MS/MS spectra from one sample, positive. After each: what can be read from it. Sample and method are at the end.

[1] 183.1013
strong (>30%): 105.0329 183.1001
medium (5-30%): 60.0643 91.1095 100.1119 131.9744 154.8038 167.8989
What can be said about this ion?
Ion formula probably C10H15O3+. Observed at 0.6 min.

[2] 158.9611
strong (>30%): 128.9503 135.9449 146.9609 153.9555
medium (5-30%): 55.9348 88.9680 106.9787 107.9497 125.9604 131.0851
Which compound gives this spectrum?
Likely inorganic or metal-containing ion. Observed at 1.3 min.

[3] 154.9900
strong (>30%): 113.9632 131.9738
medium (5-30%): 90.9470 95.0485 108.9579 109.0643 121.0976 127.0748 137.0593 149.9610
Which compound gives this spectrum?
Likely inorganic or metal-containing ion. Observed at 1.3 min.

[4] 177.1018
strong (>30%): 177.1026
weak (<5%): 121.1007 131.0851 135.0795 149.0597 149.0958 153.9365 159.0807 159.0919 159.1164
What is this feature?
Ion formula probably C10H13N2O+. Observed at 0.9 min.

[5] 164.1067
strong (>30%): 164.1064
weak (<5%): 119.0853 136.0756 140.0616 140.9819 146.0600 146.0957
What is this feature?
C10H14NO+; most likely C10H13NO as [M+H]+. No structure assigned. Observed at 1.0 min.

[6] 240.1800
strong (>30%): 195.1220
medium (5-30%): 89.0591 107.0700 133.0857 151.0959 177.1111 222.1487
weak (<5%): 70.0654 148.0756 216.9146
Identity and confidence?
[M+NH4]+ of C10H22O5, probably 3,6,9,12-Tetraoxatetradecan-1-ol, CCOCCOCCOCCOCCO. Likely class: Organooxygen compounds. Observed at 1.6 min.
Candidates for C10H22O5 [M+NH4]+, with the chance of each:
3,6,9,12-Tetraoxatetradecan-1-ol, CCOCCOCCOCCOCCO: 71%
other: 29%
Annotated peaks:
89.0591 = C4H9O2+
107.0700 = C4H11O3+ (piece *OCCOCCO)
151.0959 = C6H15O4+ (piece *OCCOCCOCCO)
177.1111 = C8H17O4+ (loss of C2H9NO)
195.1220 = C8H19O5+ (loss of C2H7N)

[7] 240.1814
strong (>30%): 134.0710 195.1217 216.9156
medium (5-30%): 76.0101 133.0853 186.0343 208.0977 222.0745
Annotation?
Unknown. Observed at 1.2 min.

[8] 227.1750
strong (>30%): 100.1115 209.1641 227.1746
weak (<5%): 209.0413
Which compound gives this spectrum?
C12H23N2O2+; most likely C12H22N2O2 as [M+H]+. No structure assigned. Observed at 1.0 min.
Candidates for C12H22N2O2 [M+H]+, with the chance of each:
1,8-diazacyclotetradecane-2,7-dione, O=C1CCCCC(=O)NCCCCCCN1: 37%
other: 63%
Annotated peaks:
100.1115 = C6H14N+
209.1641 = C12H21N2O+ (loss of H2O)
227.1746 = precursor

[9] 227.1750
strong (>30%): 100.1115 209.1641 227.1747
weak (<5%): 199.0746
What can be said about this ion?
Ion formula probably C12H23N2O2+. Another ion of the same compound would help confirm this. Observed at 1.1 min.
Annotated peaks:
100.1115 = C6H14N+
209.1641 = C12H21N2O+ (loss of H2O)
227.1747 = precursor

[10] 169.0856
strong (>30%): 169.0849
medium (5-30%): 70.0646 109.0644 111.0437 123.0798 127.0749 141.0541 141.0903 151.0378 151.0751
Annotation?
Precursor loses H2O to 151.0751, C2H4 to 141.0541, CH2O2 to 123.0798, C2H4O2 to 109.0644. Fragments with one fitting formula: 151.0751 C9H11O2+, 141.0903 C8H13O2+, 141.0541 C7H9O3+, 127.0749 C7H11O2+, 123.0798 C8H11O+, 111.0437 C6H7O2+, 109.0644 C7H9O+. Observed at 1.3 min.

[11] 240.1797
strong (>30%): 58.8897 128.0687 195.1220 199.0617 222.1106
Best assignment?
Composition C10H26NO5+; not identified further. This scan alone may not settle the call. Observed at 0.7 min.

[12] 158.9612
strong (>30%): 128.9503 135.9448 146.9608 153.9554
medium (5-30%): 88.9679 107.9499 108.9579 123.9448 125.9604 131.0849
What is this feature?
Likely inorganic or metal-containing ion. Observed at 1.6 min.

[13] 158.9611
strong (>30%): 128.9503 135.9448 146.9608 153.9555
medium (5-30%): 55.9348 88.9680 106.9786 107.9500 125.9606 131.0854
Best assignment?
Likely inorganic or metal-containing ion. Observed at 1.5 min.

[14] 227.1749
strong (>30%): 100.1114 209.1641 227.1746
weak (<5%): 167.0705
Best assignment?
C12H23N2O2+; most likely C12H22N2O2 as [M+H]+. No structure assigned. Observed at 0.7 min.
Candidates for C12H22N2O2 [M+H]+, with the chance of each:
1,8-diazacyclotetradecane-2,7-dione, O=C1CCCCC(=O)NCCCCCCN1: 37%
other: 63%
Annotated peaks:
100.1114 = C6H14N+
209.1641 = C12H21N2O+ (loss of H2O)
227.1746 = precursor

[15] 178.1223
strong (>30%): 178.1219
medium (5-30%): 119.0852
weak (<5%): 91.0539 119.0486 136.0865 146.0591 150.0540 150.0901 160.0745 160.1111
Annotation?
C11H16NO+; most likely C11H15NO as [M+H]+. No structure assigned. Observed at 1.5 min.
Candidates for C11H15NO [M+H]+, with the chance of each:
CC(=O)NC(C)Cc1ccccc1: 10%
Mephedrone, CNC(C)C(=O)c1ccc(C)cc1: 4%
other: 86%
Annotated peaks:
91.0539 = C7H7+ (loss of C4H9NO)
119.0486 = C8H7O+ (loss of C3H9N)
119.0852 = C9H11+ (loss of C2H5NO)
150.0901 = C9H12NO+ (loss of C2H4)
160.1111 = C11H14N+ (loss of H2O)
178.1219 = precursor

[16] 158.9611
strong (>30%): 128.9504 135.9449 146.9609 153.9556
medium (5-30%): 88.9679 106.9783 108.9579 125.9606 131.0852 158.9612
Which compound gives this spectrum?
Likely inorganic or metal-containing ion. Observed at 1.2 min.

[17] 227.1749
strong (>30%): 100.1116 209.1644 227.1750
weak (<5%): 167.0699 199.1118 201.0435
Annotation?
[M+H]+ of C12H22N2O2; best candidate, uncertain: 1,8-diazacyclotetradecane-2,7-dione, O=C1CCCCC(=O)NCCCCCCN1. This scan alone may not settle the call. Observed at 1.3 min.
Candidates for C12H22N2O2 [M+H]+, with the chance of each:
1,8-diazacyclotetradecane-2,7-dione, O=C1CCCCC(=O)NCCCCCCN1: 59%
other: 41%
Annotated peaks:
100.1116 = C6H14N+
209.1644 = C12H21N2O+ (loss of H2O)
227.1750 = precursor

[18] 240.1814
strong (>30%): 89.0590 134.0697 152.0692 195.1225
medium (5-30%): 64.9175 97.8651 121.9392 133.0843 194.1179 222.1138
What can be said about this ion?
Precursor loses C2H7N to 195.1225. Observed at 1.2 min.

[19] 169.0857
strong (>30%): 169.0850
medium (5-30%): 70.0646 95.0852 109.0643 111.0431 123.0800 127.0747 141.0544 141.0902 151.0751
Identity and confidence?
Precursor loses H2O to 151.0751, C2H4 to 141.0544, CH2O2 to 123.0800, C2H4O2 to 109.0643. Fragments with one fitting formula: 151.0751 C9H11O2+, 141.0902 C8H13O2+, 141.0544 C7H9O3+, 127.0747 C7H11O2+, 123.0800 C8H11O+, 109.0643 C7H9O+, 95.0852 C7H11+. Observed at 1.3 min.

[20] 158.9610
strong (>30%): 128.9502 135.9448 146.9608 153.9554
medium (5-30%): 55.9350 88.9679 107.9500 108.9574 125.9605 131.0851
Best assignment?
Likely inorganic or metal-containing ion. Observed at 1.1 min.

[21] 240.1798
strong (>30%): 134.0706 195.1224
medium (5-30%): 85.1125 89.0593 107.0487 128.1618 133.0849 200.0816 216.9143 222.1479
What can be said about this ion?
Composition C10H26NO5+; not identified further. This scan alone may not settle the call. Observed at 1.4 min.

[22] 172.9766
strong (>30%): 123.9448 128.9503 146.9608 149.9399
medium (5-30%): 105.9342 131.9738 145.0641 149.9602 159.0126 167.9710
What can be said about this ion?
Likely inorganic or metal-containing ion. Observed at 0.8 min.

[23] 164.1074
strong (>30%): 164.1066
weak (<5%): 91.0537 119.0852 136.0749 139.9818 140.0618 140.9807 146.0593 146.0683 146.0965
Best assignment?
C10H14NO+; most likely C10H13NO as [M+H]+. No structure assigned. Observed at 1.2 min.

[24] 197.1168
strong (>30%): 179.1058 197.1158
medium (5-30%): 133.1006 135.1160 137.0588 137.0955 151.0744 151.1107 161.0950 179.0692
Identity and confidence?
Likely Loliolide, CC1(C)CC(O)CC2(C)OC(=O)C=C12 or a close isomer (C11H16O3, [M+H]+). Likely class: Benzofurans. Observed at 0.7 min.
Candidates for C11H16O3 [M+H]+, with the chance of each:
Loliolide, CC1(C)CC(O)CC2(C)OC(=O)C=C12: 43%
other: 57%
Annotated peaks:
133.1006 = C10H13+ (loss of CH2O2 + H2O)
135.1160 = C10H15+ (loss of CH2O3)
137.0588 = C8H9O2+ (loss of C3H8O)
137.0955 = C9H13O+ (loss of C2H4O2)
151.0744 = C9H11O2+ (loss of C2H6O)
151.1107 = C10H15O+ (loss of CH2O2)
161.0950 = C11H13O+ (loss of 2 H2O)
179.1058 = C11H15O2+ (loss of H2O)
197.1158 = precursor

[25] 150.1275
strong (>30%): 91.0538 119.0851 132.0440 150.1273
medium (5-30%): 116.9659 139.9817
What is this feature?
Composition C10H16N+; not identified further. Observed at 1.5 min.
Annotated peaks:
91.0538 = C7H7+ (loss of C3H9N)
119.0851 = C9H11+ (loss of CH5N)
150.1273 = precursor

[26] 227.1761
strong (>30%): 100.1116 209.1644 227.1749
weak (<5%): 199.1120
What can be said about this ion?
Precursor loses H2O to 209.1644. Fragments with one fitting formula: 100.1116 C6H14N+. Observed at 0.9 min.

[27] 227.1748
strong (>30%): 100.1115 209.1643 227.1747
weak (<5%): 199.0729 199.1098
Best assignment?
C12H23N2O2+; most likely C12H22N2O2 as [M+H]+. No structure assigned. Observed at 0.8 min.
Candidates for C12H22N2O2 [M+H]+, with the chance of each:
1,8-diazacyclotetradecane-2,7-dione, O=C1CCCCC(=O)NCCCCCCN1: 37%
other: 63%
Annotated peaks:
100.1115 = C6H14N+
209.1643 = C12H21N2O+ (loss of H2O)
227.1747 = precursor

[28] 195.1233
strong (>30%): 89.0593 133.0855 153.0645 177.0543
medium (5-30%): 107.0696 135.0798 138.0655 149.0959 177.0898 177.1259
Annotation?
Fragments with one fitting formula: 149.0959 C10H13O+, 138.0655 C6H8N3O+, 135.0798 C9H11O+, 133.0855 C6H13O3+, 107.0696 C4H11O3+, 89.0593 C4H9O2+. Observed at 1.2 min.

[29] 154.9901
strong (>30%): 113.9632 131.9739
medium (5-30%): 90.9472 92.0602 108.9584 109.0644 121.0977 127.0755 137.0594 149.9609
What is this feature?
Reads as iron adduct ion (FeC4H7N2O+). Observed at 1.2 min.

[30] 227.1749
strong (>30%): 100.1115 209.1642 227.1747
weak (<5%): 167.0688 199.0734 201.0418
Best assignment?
C12H23N2O2+; most likely C12H22N2O2 as [M+H]+. No structure assigned. This scan alone may not settle the call. Observed at 1.4 min.
Annotated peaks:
100.1115 = C6H14N+
209.1642 = C12H21N2O+ (loss of H2O)
227.1747 = precursor

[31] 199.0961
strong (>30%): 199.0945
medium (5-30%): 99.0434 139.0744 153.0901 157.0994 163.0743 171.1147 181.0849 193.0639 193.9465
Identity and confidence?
Composition C10H15O4+; not identified further. Observed at 1.4 min.

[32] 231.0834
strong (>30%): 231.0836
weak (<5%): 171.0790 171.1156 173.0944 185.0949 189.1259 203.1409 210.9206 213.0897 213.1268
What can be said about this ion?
Composition C8H16NaO6+; not identified further. Another ion of the same compound would help confirm this. Observed at 1.3 min.

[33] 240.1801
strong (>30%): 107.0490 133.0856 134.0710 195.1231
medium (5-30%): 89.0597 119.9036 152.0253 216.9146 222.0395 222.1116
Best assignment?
Composition C10H26NO5+; not identified further. This scan alone may not settle the call. Observed at 1.4 min.

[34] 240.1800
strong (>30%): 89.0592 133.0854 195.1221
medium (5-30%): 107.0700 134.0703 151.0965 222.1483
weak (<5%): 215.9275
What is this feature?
[M+NH4]+ of C10H22O5, probably 3,6,9,12-Tetraoxatetradecan-1-ol, CCOCCOCCOCCOCCO. Likely class: Organooxygen compounds. Observed at 1.6 min.
Candidates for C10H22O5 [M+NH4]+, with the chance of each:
3,6,9,12-Tetraoxatetradecan-1-ol, CCOCCOCCOCCOCCO: 71%
other: 29%
Annotated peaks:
89.0592 = C4H9O2+
107.0700 = C4H11O3+ (piece *OCCOCCO)
151.0965 = C6H15O4+ (piece *OCCOCCOCCO)
195.1221 = C8H19O5+ (loss of C2H7N)

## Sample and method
Source given for the study: environmental samples
Acquired on: LTQ Orbitrap Elite
Sample metadata: material: aerosol; setting: coastal air; latitude and longitude as deposited: 32.58 N, 117.13 W; method: LC-MS/MS positive mode, LTQ Orbitrap Elite; site: Imperial Beach
Study: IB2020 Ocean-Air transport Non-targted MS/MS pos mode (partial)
